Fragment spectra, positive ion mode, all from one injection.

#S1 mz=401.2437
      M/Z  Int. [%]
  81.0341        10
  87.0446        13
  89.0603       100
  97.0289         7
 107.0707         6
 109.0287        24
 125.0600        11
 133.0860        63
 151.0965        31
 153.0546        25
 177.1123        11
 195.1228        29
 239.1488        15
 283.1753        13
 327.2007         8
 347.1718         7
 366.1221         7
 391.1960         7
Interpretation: By mass alone: 153.0546 C8H9O3+, 133.0860 C6H13O3+, 89.0603 C4H9O2+. tR 269 s.

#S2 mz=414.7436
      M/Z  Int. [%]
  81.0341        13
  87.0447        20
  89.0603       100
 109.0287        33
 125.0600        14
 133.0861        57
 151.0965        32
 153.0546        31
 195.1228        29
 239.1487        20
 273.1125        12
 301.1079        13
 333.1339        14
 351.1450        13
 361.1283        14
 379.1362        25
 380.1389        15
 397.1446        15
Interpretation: By mass alone: 133.0861 C6H13O3+, 109.0287 C6H5O2+, 89.0603 C4H9O2+. tR 277 s.

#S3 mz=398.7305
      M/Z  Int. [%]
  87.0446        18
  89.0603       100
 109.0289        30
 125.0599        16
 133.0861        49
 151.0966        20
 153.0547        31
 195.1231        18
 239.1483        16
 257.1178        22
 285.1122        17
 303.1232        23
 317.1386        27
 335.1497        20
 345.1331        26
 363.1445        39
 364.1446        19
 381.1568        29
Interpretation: By mass alone: 153.0547 C8H9O3+, 133.0861 C6H13O3+, 89.0603 C4H9O2+. tR 277 s.

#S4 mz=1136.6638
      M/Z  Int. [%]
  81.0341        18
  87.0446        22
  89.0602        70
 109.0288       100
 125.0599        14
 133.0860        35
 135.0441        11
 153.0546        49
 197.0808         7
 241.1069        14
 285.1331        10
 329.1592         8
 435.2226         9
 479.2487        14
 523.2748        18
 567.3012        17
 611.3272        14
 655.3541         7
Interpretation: By mass alone: 133.0860 C6H13O3+, 109.0288 C6H5O2+, 89.0602 C4H9O2+. tR 316 s.

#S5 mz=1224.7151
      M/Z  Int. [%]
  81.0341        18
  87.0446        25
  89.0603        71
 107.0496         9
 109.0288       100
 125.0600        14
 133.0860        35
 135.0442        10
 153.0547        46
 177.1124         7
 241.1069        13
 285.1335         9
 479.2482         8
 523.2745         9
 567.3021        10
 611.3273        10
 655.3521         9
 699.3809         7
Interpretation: By mass alone: 153.0547 C8H9O3+, 109.0288 C6H5O2+, 89.0603 C4H9O2+. tR 325 s.

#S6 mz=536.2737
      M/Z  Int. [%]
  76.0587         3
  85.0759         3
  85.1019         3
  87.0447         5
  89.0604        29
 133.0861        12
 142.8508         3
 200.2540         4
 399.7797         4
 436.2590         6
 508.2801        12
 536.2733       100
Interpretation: Likely siloxane background ion. A better scan would help confirm this. Confidence 0.93. tR 694 s.

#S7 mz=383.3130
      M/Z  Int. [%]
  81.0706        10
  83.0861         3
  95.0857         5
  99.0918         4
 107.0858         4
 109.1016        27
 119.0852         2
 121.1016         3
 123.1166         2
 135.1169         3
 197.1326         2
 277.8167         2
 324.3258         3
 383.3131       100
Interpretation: [M+Na]+ of C21H44O4; a weak lead is 2-[2-(2-pentadecoxyethoxy)ethoxy]ethanol, CCCCCCCCCCCCCCCOCCOCCOCCO or something close to it. Likely class: Organooxygen compounds. Another ion of the same compound would help confirm this. Confidence 0.70. tR 696 s.

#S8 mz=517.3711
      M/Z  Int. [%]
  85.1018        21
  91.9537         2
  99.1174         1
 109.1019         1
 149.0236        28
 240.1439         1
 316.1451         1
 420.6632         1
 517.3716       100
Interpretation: The ion is C26H54NaO8+. Another ion of the same compound would help confirm this. tR 698 s.

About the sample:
Source given for the study: environmental samples
Acquired on: Q Exactive
Preparation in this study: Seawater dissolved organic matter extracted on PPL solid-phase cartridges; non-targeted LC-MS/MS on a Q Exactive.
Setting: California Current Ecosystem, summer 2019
Extract: PPL solid-phase extraction
Material: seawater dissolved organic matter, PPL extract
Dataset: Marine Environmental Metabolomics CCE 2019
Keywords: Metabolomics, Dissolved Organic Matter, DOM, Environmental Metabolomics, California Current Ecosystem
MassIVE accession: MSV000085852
